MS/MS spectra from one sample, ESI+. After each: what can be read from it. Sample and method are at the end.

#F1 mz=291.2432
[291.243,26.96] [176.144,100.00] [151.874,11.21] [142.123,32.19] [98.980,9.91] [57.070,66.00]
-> C18H31N2O+; most likely C18H30N2O as [M+H]+. No structure assigned. Confidence 0.71. RT = 4.3 min.
Peak formulas, by exact mass: 57.070 = C4H9+; 142.123 = C8H16NO+; 176.144 = C12H18N+; 291.243 = C18H31N2O+ (precursor)
Chance of each structure for C18H30N2O [M+H]+: 4-[4-(4-tert-butylphenyl)piperazin-1-yl]butan-1-ol, CC(C)(C)c1ccc(N2CCN(CCCCO)CC2)cc1: 28%; something else: 72%

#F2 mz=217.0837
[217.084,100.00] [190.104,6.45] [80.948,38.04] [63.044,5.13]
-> Ion formula C11H14NaO3+; adduct and structure open. Another ion of the same compound would help confirm this. RT = 4.5 min

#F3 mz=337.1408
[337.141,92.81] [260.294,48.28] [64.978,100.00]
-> Ion formula probably C16H26KO5+. Another ion of the same compound would help confirm this. RT = 5.0 min

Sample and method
Source given for the study: environmental samples
Acquired on: Q Exactive
Method: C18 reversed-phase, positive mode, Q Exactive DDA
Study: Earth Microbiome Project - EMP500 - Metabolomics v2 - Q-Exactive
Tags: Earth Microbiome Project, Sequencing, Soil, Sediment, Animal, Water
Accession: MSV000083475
